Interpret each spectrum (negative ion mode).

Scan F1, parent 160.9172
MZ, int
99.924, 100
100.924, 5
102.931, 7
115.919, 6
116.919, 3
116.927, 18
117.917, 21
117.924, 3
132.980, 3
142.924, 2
Reads as inorganic or metal-containing ion. (p = 0.80). Retention 2336 s. Collision energy 21.5.

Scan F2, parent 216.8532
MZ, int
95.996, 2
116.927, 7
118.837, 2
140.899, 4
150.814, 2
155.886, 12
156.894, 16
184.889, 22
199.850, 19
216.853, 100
Reads as inorganic or metal-containing ion. (p = 0.80). Retention 2334 s. Collision energy 21.5.

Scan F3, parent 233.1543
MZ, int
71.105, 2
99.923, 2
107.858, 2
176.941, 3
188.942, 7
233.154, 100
Reads as inorganic or metal-containing ion. This scan alone may not settle the call. (p = 0.78). Retention 2334 s. Collision energy 21.5.

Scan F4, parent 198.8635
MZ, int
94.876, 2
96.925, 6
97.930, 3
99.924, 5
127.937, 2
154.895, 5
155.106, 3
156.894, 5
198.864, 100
Reads as inorganic or metal-containing ion. (p = 0.80). Retention 2334 s. Collision energy 21.5.

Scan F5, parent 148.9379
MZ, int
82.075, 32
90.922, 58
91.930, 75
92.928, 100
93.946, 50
Reads as inorganic or metal-containing ion. (p = 0.80) The spectrum may be mixed. Retention 2336 s. Collision energy 21.5.

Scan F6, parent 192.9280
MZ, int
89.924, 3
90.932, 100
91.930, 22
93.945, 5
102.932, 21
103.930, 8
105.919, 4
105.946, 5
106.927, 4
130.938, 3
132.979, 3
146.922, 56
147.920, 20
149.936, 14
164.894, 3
Reads as inorganic or metal-containing ion. (p = 0.80). Retention 2335 s. Collision energy 21.5.

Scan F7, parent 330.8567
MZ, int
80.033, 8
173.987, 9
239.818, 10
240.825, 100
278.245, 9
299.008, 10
Reads as inorganic or metal-containing ion. (p = 0.65). Retention 2334 s. Collision energy 21.5.

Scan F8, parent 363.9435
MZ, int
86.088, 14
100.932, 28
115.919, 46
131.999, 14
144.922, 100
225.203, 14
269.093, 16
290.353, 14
Reads as inorganic or metal-containing ion. This scan alone may not settle the call. (p = 0.78). Retention 2336 s. Collision energy 21.5.

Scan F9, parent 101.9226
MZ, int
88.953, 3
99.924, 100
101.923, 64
Reads as inorganic or metal-containing ion. This scan alone may not settle the call. (p = 0.78) The spectrum may be mixed. Retention 2334 s. Collision energy 21.5.

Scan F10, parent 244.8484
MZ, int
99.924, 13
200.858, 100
Reads as inorganic or metal-containing ion. This scan alone may not settle the call. (p = 0.78). Retention 2334 s. Collision energy 21.5.

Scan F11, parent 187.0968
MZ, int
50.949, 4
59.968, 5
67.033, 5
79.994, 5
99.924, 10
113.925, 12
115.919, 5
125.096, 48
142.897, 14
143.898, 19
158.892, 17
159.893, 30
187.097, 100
Reads as inorganic or metal-containing ion. This scan alone may not settle the call. (p = 0.78). Retention 2335 s. Collision energy 21.5.

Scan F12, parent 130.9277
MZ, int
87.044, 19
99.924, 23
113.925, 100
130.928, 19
Reads as inorganic or metal-containing ion. (p = 0.80). Retention 2335 s. Collision energy 21.5.

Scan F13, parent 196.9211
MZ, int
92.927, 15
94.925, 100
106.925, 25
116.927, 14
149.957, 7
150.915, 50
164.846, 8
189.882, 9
Reads as inorganic or metal-containing ion. This scan alone may not settle the call. (p = 0.78). Retention 2333 s. Collision energy 21.5.

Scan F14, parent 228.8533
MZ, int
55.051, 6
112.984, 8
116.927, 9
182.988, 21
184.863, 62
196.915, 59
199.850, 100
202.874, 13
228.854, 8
Reads as inorganic or metal-containing ion. (p = 0.80) The spectrum may be mixed. Retention 2334 s. Collision energy 21.5.

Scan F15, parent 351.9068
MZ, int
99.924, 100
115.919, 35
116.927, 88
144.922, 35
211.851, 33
Reads as inorganic or metal-containing ion. (p = 0.80). Retention 2335 s. Collision energy 21.5.

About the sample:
Organism: Solanum lycopersicum
MS platform: Thermo Q Exactive Plus Orbitrap
Extract: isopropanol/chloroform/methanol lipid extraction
Treatment: hypoxia (48 h waterlogging)
Method: C30 reversed phase, negative mode
Material: roots
Strain: Moneymaker
Run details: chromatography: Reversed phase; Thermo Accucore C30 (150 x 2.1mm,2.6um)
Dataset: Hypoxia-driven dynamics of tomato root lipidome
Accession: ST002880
